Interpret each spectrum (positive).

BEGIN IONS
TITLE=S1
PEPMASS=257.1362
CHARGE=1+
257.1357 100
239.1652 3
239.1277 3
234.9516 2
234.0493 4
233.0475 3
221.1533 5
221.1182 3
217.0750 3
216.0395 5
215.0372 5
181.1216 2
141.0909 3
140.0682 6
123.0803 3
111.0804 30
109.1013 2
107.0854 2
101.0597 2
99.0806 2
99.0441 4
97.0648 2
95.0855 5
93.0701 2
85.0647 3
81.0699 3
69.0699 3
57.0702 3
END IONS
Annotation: A weak lead: MG 8:0;O, C11H22O5, [M+Na]+. This ion alone may not settle the call. Confidence 0.70. Observed at 2.9 min.
Peaks: 257.1357 precursor; 181.1216 C11H17O2+ loss of H5NaO3; 141.0909 C8H13O2+; 123.0803 C8H11O+; 111.0804 C7H11O+; 109.1013 C8H13+; 107.0854 C8H11+; 101.0597 C5H9O2+; 99.0806 C6H11O+; 99.0441 C5H7O2+; 97.0648 C6H9O+; 95.0855 C7H11+; 93.0701 C7H9+; 85.0647 C5H9O+; 81.0699 C6H9+; 69.0699 C5H9+; 57.0702 C4H9+

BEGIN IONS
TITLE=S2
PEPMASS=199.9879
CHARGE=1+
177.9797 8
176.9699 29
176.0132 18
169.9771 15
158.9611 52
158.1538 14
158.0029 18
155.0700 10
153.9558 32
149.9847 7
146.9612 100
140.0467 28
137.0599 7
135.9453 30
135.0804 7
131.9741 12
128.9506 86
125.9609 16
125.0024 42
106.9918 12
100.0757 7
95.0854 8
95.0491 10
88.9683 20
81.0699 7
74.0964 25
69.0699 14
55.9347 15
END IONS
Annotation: Probably not a sample metabolite as such: iron adduct ion, FeC5H8N2O3+. Confidence 0.95. Observed at 3.0 min.

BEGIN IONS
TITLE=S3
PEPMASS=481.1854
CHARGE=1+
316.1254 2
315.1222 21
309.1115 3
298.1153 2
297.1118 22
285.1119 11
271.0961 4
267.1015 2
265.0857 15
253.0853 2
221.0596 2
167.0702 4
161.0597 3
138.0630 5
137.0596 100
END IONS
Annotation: Tentative composition C27H29O8+. Confidence 0.86. Observed at 3.0 min.
Peaks: 315.1222 C18H19O5+; 297.1118 C18H17O4+; 285.1119 C17H17O4+; 265.0857 C17H13O3+; 137.0596 C8H9O2+

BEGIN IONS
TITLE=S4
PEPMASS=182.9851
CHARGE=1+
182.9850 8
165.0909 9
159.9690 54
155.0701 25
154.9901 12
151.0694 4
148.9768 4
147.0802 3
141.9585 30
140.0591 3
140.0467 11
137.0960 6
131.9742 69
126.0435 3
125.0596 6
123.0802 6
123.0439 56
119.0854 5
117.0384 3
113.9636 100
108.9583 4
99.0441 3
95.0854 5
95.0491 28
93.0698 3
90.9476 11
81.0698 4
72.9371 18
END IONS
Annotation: Probably not a sample metabolite as such: iron adduct ion, FeC5H7N2O2+. Confidence 0.88. Observed at 3.0 min.

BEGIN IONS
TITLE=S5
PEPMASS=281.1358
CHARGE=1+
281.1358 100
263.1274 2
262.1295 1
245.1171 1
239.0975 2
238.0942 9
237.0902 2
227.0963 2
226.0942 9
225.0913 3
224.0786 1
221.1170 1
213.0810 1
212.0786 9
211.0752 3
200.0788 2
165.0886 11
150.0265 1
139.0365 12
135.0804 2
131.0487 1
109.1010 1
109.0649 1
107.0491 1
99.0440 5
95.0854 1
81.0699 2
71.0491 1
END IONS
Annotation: Low-mass fragments fit 109.1010 C8H13+, 109.0649 C7H9O+, 99.0440 C5H7O2+, 95.0854 C7H11+, 81.0699 C6H9+, 71.0491 C4H7O+. No confident formula. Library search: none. Observed at 3.0 min.

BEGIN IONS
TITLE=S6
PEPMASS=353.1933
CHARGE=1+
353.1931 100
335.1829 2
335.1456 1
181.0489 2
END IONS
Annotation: Tentative composition C17H30NaO6+. Confidence 0.83. Observed at 3.0 min.
Peaks: 353.1931 precursor; 335.1829 C17H28NaO5+ loss of H2O; 181.0489 C9H9O4+

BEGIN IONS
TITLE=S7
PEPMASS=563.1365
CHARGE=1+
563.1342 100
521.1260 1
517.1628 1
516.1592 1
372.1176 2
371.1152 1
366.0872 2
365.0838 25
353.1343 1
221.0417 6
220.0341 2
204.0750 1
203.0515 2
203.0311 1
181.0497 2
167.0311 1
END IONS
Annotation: Tentatively COc1cc(C(=O)OCC2OC(Oc3c(OC)cc(C(=O)O)cc3OC)C(O)C(O)C2O)cc(OC)c1O or a related isomer (C24H28O14, [M+Na]+). Likely class: Tannins. Confidence 0.52. Observed at 3.1 min.
Peaks: 563.1342 precursor; 521.1260 C22H26NaO13+ loss of C2H2O; 365.0838 C15H18NaO9+; 221.0417 C9H10NaO5+; 203.0515 C6H12NaO6+; 203.0311 C9H8NaO4+; 181.0497 C9H9O4+; 167.0311 C6H8NaO4+
Candidates for C24H28O14 [M+Na]+, with the chance of each: COc1cc(C(=O)OCC2OC(Oc3c(OC)cc(C(=O)O)cc3OC)C(O)C(O)C2O)cc(OC)c1O (0.40); COc1cc(C(=O)OCC2OC(OC(=O)c3cc(OC)c(O)c(OC)c3)C(O)C(O)C2O)cc(OC)c1O (0.16); something else (0.44)

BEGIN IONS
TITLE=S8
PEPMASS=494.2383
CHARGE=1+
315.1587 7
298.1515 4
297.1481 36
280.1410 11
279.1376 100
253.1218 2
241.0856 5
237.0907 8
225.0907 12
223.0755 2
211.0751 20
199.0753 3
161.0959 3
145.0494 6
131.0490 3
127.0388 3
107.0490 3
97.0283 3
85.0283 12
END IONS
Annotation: C25H36NO9+; most likely C25H32O9 as [M+NH4]+. No structure assigned. Some main peaks are unassigned, so the spectrum may be mixed. Observed at 3.1 min.

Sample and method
MS platform: Q Exactive
Study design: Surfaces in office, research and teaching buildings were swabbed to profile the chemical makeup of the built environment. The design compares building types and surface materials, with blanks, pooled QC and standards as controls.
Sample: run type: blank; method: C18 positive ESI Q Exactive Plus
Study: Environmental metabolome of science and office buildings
Keywords: built environment
